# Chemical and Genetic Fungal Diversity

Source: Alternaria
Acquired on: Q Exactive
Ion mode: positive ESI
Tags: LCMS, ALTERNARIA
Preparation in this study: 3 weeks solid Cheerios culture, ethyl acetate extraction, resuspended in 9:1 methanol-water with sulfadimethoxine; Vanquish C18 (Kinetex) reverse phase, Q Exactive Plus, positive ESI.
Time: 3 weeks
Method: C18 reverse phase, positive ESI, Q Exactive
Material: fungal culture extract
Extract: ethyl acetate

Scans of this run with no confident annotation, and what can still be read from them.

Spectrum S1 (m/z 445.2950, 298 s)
m/z:81.0699 | I:474 | ion:C6H9+
m/z:85.0648 | I:1080 | ion:C5H9O+
m/z:95.0492 | I:590 | ion:C6H7O+
m/z:95.0856 | I:564 | ion:C7H11+
m/z:97.0648 | I:1097 | ion:C6H9O+
m/z:107.0856 | I:532 | ion:C8H11+
m/z:109.0648 | I:641 | ion:C7H9O+
m/z:109.1012 | I:527 | ion:C8H13+
m/z:113.0597 | I:977 | ion:C6H9O2+
m/z:121.0649 | I:527 | ion:C8H9O+
m/z:121.1012 | I:504 | ion:C9H13+
m/z:123.0805 | I:579 | ion:C8H11O+
m/z:133.1013 | I:537 | ion:C10H13+
m/z:143.0854 | I:464 | ion:C11H11+
m/z:159.1170 | I:526 | ion:C12H15+
m/z:253.1956 | I:468 | ion:C19H25+
m/z:267.1744 | I:2551 | ion:C19H23O+
m/z:269.1902 | I:596 | ion:C19H25O+
m/z:271.2058 | I:971 | ion:C19H27O+
m/z:285.1849 | I:3027 | ion:C19H25O2+
m/z:287.2006 | I:508 | ion:C19H27O2+
m/z:295.2062 | I:468 | ion:C21H27O+
m/z:297.2213 | I:927 | ion:C21H29O+
m/z:313.2161 | I:549 | ion:C21H29O2+
m/z:334.0087 | I:2241
m/z:343.0214 | I:919
m/z:369.2426 | I:640 | ion:C24H33O3+ (C3H8O2 lost)
m/z:372.0604 | I:514
m/z:390.0713 | I:10000
m/z:391.2630 | I:1421 | ion:C27H35O2+ (3 H2O lost)
m/z:409.2734 | I:4434 | ion:C27H37O3+ (2 H2O lost)
m/z:410.2767 | I:771
m/z:427.0583 | I:544
m/z:427.2834 | I:3286 | ion:C27H39O4+ (H2O lost)
m/z:428.2874 | I:726
m/z:445.2950 | I:6489 | ion:C27H41O5+ precursor
Identity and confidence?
Ion C27H41O5+, likely [M+H]+ of C27H40O5; structure open.

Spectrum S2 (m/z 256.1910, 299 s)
m/z:62.0603 | I:7007 | ion:C2H8NO+
m/z:67.0544 | I:424 | ion:C5H7+
m/z:81.0700 | I:732 | ion:C6H9+
m/z:93.0700 | I:503 | ion:C7H9+
m/z:149.1325 | I:518 | ion:C11H17+
m/z:195.1381 | I:751 | ion:C12H19O2+ (C2H7NO lost)
m/z:238.1802 | I:10000 | ion:C14H24NO2+ (H2O lost)
m/z:239.1639 | I:922 | ion:C14H23O3+ (NH3 lost)
m/z:239.1840 | I:587
m/z:256.1909 | I:1041 | ion:C14H26NO3+ precursor
Which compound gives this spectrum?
A weak lead: NAE 12:2;O, C14H25NO3, [M+H]+.

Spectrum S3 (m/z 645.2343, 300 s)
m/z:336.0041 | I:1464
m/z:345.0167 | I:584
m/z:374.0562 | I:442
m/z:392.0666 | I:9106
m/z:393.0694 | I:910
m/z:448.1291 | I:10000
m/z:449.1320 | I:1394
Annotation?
Best ion formula, uncertain: C33H39O13+. The selected precursor is its M+2 isotope peak.

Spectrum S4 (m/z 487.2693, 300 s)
m/z:95.0856 | I:1100 | ion:C7H11+
m/z:107.0856 | I:1041 | ion:C8H11+
m/z:109.1013 | I:1879 | ion:C8H13+
m/z:175.0754 | I:1163 | ion:C11H11O2+
m/z:197.0965 | I:1281 | ion:C14H13O+
m/z:199.1116 | I:1196 | ion:C14H15O+
m/z:211.1118 | I:2487 | ion:C15H15O+
m/z:225.1276 | I:5259 | ion:C16H17O+
m/z:226.1339 | I:1322
m/z:235.1119 | I:1238 | ion:C17H15O+
m/z:239.1069 | I:1081 | ion:C16H15O2+
m/z:249.1276 | I:3247 | ion:C18H17O+
m/z:250.1344 | I:1302 | ion:C18H18O+•
m/z:253.1225 | I:2445 | ion:C17H17O2+
m/z:254.1294 | I:1261 | ion:C17H18O2+•
m/z:267.1384 | I:3162 | ion:C18H19O2+
m/z:268.1458 | I:3447 | ion:C18H20O2+•
m/z:277.1224 | I:2239
m/z:285.1492 | I:1735 | ion:C18H21O3+
m/z:295.1330 | I:5562 | ion:C19H19O3+
m/z:296.1397 | I:2859
m/z:313.1436 | I:10000 | ion:C19H21O4+
m/z:314.1502 | I:3770
m/z:334.0085 | I:1270
m/z:390.0713 | I:6265
m/z:399.2530 | I:5117 | ion:C25H35O4+ (C3H4O3 lost)
m/z:400.2563 | I:1136
m/z:405.2430 | I:994 | ion:C27H33O3+ (CH6O4 lost)
m/z:423.2530 | I:2153 | ion:C27H35O4+ (CH2O2 + H2O lost)
m/z:427.2444 | I:1191
m/z:441.2636 | I:1862 | ion:C27H37O5+ (CH2O2 lost)
m/z:445.2946 | I:1958
m/z:446.1338 | I:5630
m/z:446.2985 | I:1013
m/z:451.2478 | I:2075 | ion:C28H35O5+ (2 H2O lost)
m/z:469.2620 | I:4780
Identity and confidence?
Best ion formula, uncertain: C28H39O7+.

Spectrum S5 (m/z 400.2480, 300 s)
m/z:55.0546 | I:847 | ion:C4H7+
m/z:79.0543 | I:912 | ion:C6H7+
m/z:81.0700 | I:2061 | ion:C6H9+
m/z:84.0445 | I:1250 | ion:C4H6NO+
m/z:93.0700 | I:1289 | ion:C7H9+
m/z:95.0856 | I:1774 | ion:C7H11+
m/z:105.0700 | I:2268 | ion:C8H9+
m/z:107.0856 | I:2350 | ion:C8H11+
m/z:109.1013 | I:1584 | ion:C8H13+
m/z:119.0856 | I:1278 | ion:C9H11+
m/z:121.1014 | I:1102 | ion:C9H13+
m/z:131.0857 | I:860 | ion:C10H11+
m/z:133.1013 | I:837 | ion:C10H13+
m/z:145.1013 | I:3013 | ion:C11H13+
m/z:147.1168 | I:905 | ion:C11H15+
m/z:152.0343 | I:798 | ion:C7H6NO3+
m/z:152.0707 | I:748 | ion:C8H10NO2+
m/z:159.1169 | I:1699 | ion:C12H15+
m/z:170.0448 | I:710 | ion:C7H8NO4+
m/z:173.1325 | I:981 | ion:C13H17+
m/z:178.0865 | I:1274 | ion:C10H12NO2+
m/z:188.0554 | I:1595
m/z:196.0976 | I:3093 | ion:C10H14NO3+
m/z:199.1122 | I:903 | ion:C14H15O+
m/z:200.0922 | I:806 | ion:C9H14NO4+
m/z:201.1640 | I:10000 | ion:C15H21+
m/z:202.1676 | I:1032
m/z:211.1118 | I:1411 | ion:C15H15O+
m/z:225.1276 | I:8696 | ion:C16H17O+
m/z:226.1325 | I:3201
m/z:227.1419 | I:907
m/z:229.1954 | I:710 | ion:C17H25+
m/z:245.1514 | I:4536
m/z:246.1553 | I:1188
m/z:247.1674 | I:2240
m/z:382.2370 | I:1848 | ion:C24H32NO3+ (H2O lost)
Which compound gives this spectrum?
[M+H]+ of C24H33NO4; a weak lead is Altersetin, CC=CC=CC1C=CC2CC(C)CCC2C1(C)C(O)=C1C(=O)NC(C(C)O)C1=O or something close to it.
Candidates for C24H33NO4 [M+H]+, with the chance of each: Altersetin, CC=CC=CC1C=CC2CC(C)CCC2C1(C)C(O)=C1C(=O)NC(C(C)O)C1=O (24%); CC=CC=CC1C=CC2CC(C)CCC2C1(C)C(O)=C1C(=O)C(CO)N(C)C1=O (11%); something else (65%)

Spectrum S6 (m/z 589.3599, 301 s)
m/z:86.0965 | I:3762 | ion:C5H12N+
m/z:92.0495 | I:374 | ion:C6H6N+
m/z:97.0649 | I:501 | ion:C6H9O+
m/z:110.0601 | I:241 | ion:C6H8NO+
m/z:154.0499 | I:318 | ion:C7H8NO3+
m/z:154.1591 | I:202 | ion:C10H20N+
m/z:177.0883 | I:181
m/z:177.1388 | I:328 | ion:C11H17N2+
m/z:178.1228 | I:288 | ion:C11H16NO+
m/z:182.1541 | I:1493 | ion:C11H20NO+
m/z:200.1645 | I:154 | ion:C11H22NO2+
m/z:206.1177 | I:154 | ion:C12H16NO2+
m/z:210.1490 | I:485 | ion:C12H20NO2+
m/z:223.1443 | I:1145 | ion:C12H19N2O2+
m/z:225.1596 | I:197 | ion:C12H21N2O2+
m/z:289.1911 | I:283 | ion:C17H25N2O2+
m/z:291.2069 | I:484 | ion:C17H27N2O2+
m/z:319.2016 | I:547 | ion:C18H27N2O3+
m/z:329.0994 | I:251
m/z:335.1967 | I:415 | ion:C18H27N2O4+
m/z:336.2296 | I:197
m/z:432.2862 | I:158 | ion:C24H38N3O4+
m/z:517.3752 | I:812 | ion:C29H49N4O4+ (C2O3 lost)
m/z:545.3699 | I:523 | ion:C30H49N4O5+ (CO2 lost)
m/z:561.3645 | I:740 | ion:C30H49N4O6+ (CO lost)
m/z:589.3599 | I:10000 | ion:C31H49N4O7+ precursor
Which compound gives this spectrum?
Ion C31H49N4O7+, likely [M+H]+ of C31H48N4O7; structure open.

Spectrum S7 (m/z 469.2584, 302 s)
m/z:69.0701 | I:967 | ion:C5H9+
m/z:81.0700 | I:684 | ion:C6H9+
m/z:93.0700 | I:454 | ion:C7H9+
m/z:95.0856 | I:583 | ion:C7H11+
m/z:107.0856 | I:687 | ion:C8H11+
m/z:109.0286 | I:483 | ion:C6H5O2+
m/z:109.1014 | I:690 | ion:C8H13+
m/z:121.1012 | I:526 | ion:C9H13+
m/z:133.1011 | I:439 | ion:C10H13+
m/z:135.1169 | I:856 | ion:C10H15+
m/z:139.1118 | I:515 | ion:C9H15O+
m/z:163.0729 | I:1201
m/z:177.0885 | I:2059
m/z:178.0925 | I:629
m/z:198.1404 | I:586
m/z:207.0990 | I:428
m/z:213.1273 | I:640 | ion:C15H17O+
m/z:225.1277 | I:536 | ion:C16H17O+
m/z:249.1279 | I:410 | ion:C18H17O+
m/z:267.1382 | I:526 | ion:C18H19O2+
m/z:268.1461 | I:417
m/z:285.1486 | I:2267 | ion:C18H21O3+
m/z:295.1329 | I:1059 | ion:C19H19O3+
m/z:296.1407 | I:1703 | ion:C19H20O3+•
m/z:297.1479 | I:669 | ion:C19H21O3+
m/z:299.1277 | I:425 | ion:C18H19O4+
m/z:313.1435 | I:10000 | ion:C19H21O4+
m/z:314.1501 | I:4072
m/z:330.1010 | I:490
m/z:331.1067 | I:500
m/z:345.1285 | I:442
m/z:375.1404 | I:757
m/z:407.1587 | I:486
m/z:423.1627 | I:627
m/z:451.2488 | I:660 | ion:C28H35O5+ (H2O lost)
m/z:469.2628 | I:1990 | ion:C28H37O6+ precursor
Which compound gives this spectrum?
Best ion formula, uncertain: C28H37O6+.

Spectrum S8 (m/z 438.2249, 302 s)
m/z:109.0285 | I:1097 | ion:C6H5O2+
m/z:137.0234 | I:355 | ion:C7H5O3+
m/z:139.0392 | I:199 | ion:C7H7O3+
m/z:163.0727 | I:1549 | ion:C8H12NaO2+
m/z:164.0755 | I:174
m/z:165.0885 | I:191 | ion:C8H14NaO2+
m/z:167.0340 | I:325 | ion:C8H7O4+
m/z:177.0884 | I:3960 | ion:C9H14NaO2+
m/z:178.0924 | I:610
m/z:207.0990 | I:997 | ion:C10H16NaO3+
m/z:208.1025 | I:201
m/z:210.0374 | I:447 | ion:C7H9NNaO5+
m/z:255.0990 | I:323 | ion:C14H16NaO3+
m/z:285.1096 | I:165 | ion:C15H18NaO4+
m/z:299.0891 | I:437 | ion:C15H16NaO5+
m/z:300.0918 | I:180
m/z:301.1047 | I:175 | ion:C15H18NaO5+
m/z:329.0992 | I:1755
m/z:330.1020 | I:677
m/z:343.1150 | I:206
m/z:375.1407 | I:452
m/z:376.1439 | I:235
m/z:394.1988 | I:2485 | ion:C22H29NNaO4+ (C2H4O lost)
m/z:395.2025 | I:382
m/z:405.1515 | I:587
m/z:406.1548 | I:349
m/z:438.2250 | I:10000 | ion:C24H33NNaO5+ precursor
Best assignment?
Ion C24H33NNaO5+, likely [M+Na]+ of C24H33NO5; structure open. A better scan would help confirm this.

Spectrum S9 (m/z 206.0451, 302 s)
m/z:164.0343 | I:395 | ion:C8H6NO3+ (C2H2O lost)
m/z:165.0911 | I:367
m/z:177.0886 | I:1104
m/z:188.0344 | I:7622 | ion:C10H6NO3+ (H2O lost)
m/z:189.0382 | I:454
m/z:206.0450 | I:10000 | ion:C10H8NO4+ precursor
Which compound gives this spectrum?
Best ion formula, uncertain: C10H8NO4+.

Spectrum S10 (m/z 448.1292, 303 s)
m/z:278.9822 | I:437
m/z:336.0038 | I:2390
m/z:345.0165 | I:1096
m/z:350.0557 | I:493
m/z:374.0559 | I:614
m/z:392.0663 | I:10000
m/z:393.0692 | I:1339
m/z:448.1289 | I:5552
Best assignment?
Reads as metal adduct ion.

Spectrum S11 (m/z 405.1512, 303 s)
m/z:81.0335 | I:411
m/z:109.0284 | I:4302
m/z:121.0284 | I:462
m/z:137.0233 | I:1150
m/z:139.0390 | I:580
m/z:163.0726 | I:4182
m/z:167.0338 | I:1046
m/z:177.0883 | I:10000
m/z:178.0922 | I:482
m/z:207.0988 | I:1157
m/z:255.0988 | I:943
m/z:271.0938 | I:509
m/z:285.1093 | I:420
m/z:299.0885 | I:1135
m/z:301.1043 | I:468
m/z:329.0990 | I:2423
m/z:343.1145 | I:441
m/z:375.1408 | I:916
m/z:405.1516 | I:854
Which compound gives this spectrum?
Ranked ion formulas (unconfirmed): C19H26NaO8+ (score 0.09, explains 94%). Low-mass fragments fit 139.0390 C7H7O3+, 109.0284 C6H5O2+.

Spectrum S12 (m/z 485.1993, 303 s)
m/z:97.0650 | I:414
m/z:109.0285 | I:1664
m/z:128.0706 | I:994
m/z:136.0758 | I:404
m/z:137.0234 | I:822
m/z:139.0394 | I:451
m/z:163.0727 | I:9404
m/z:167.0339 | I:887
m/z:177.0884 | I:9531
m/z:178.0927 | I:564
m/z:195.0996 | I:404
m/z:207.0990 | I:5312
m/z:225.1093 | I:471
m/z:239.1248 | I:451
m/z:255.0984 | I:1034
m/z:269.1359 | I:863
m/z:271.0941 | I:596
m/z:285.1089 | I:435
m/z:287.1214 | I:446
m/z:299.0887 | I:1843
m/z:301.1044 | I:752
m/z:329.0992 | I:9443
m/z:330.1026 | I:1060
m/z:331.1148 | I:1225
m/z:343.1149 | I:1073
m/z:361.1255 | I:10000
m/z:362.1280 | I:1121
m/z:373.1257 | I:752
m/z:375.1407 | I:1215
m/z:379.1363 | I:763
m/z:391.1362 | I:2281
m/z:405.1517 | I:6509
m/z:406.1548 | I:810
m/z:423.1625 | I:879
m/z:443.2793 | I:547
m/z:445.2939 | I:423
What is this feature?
Low-mass fragments fit 128.0706 C6H10NO2+, 109.0285 C6H5O2+.

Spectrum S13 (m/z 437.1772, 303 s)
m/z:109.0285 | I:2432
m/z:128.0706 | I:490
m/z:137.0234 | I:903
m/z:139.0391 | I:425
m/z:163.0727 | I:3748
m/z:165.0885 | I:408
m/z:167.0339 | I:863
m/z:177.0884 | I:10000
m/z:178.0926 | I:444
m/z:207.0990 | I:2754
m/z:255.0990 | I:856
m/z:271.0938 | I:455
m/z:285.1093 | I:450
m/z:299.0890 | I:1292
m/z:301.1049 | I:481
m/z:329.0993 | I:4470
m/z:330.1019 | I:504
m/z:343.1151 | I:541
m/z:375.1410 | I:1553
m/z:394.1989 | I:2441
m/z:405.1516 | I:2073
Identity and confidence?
Losses from the precursor: CH4O to 405.1516. Low-mass fragments fit 109.0285 C6H5O2+.

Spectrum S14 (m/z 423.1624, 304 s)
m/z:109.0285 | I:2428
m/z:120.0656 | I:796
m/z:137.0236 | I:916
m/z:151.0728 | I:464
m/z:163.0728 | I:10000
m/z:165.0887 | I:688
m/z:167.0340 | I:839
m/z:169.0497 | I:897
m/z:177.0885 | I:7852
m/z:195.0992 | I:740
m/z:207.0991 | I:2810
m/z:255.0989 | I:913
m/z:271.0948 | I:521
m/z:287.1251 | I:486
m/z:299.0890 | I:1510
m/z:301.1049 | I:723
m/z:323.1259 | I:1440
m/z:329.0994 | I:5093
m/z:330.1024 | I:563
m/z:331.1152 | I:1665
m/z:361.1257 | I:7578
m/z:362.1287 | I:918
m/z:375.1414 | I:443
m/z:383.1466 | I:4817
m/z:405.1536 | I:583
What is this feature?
Low-mass fragments fit 169.0497 C8H9O4+, 120.0656 C4H10NO3+, 109.0285 C6H5O2+.

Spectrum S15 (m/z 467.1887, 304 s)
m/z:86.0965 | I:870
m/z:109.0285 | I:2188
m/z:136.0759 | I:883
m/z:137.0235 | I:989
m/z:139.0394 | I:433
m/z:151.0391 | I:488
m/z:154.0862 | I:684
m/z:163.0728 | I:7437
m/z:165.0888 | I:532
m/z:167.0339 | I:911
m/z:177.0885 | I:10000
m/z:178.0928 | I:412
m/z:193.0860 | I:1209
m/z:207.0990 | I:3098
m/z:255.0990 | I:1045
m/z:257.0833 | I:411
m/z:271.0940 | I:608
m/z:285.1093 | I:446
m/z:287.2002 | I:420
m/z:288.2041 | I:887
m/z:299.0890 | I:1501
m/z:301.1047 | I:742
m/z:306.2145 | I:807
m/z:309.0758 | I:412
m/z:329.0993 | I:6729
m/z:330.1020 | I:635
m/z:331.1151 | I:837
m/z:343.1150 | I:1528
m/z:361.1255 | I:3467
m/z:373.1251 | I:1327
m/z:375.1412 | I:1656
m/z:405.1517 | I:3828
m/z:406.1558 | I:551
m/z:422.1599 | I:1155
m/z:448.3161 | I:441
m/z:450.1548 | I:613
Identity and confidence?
Low-mass fragments fit 154.0862 C8H12NO2+, 136.0759 C8H10NO+, 109.0285 C6H5O2+, 86.0965 C5H12N+.

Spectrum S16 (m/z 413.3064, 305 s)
m/z:81.0688 | I:486
m/z:85.0636 | I:551
m/z:95.0843 | I:526
m/z:105.0687 | I:551
m/z:107.0843 | I:502
m/z:109.0999 | I:681
m/z:119.0856 | I:400 | ion:C9H11+
m/z:121.1013 | I:694 | ion:C9H13+
m/z:133.1014 | I:492 | ion:C10H13+
m/z:143.0858 | I:418 | ion:C11H11+
m/z:145.1012 | I:577 | ion:C11H13+
m/z:147.1170 | I:937 | ion:C11H15+
m/z:157.1013 | I:1012 | ion:C12H13+
m/z:159.1169 | I:944 | ion:C12H15+
m/z:161.1325 | I:782 | ion:C12H17+
m/z:164.0708 | I:429
m/z:170.1177 | I:448
m/z:171.1170 | I:660 | ion:C13H15+
m/z:182.1177 | I:1611
m/z:197.1329 | I:425 | ion:C15H17+
m/z:213.1639 | I:647 | ion:C16H21+
m/z:214.1076 | I:2744
m/z:215.1110 | I:546
m/z:225.1641 | I:485 | ion:C17H21+
m/z:253.1953 | I:10000 | ion:C19H25+
m/z:254.1987 | I:1267
m/z:267.1720 | I:476
m/z:271.2059 | I:1628 | ion:C19H27O+
m/z:337.2528 | I:544 | ion:C24H33O+ (C3H8O2 lost)
m/z:378.2609 | I:925
m/z:394.2738 | I:530
m/z:395.2952 | I:2288 | ion:C27H39O2+ (H2O lost)
m/z:396.2975 | I:522
m/z:413.3058 | I:2045 | ion:C27H41O3+ precursor
Annotation?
Ion C27H41O3+, likely [M+H]+ of C27H40O3; structure open.
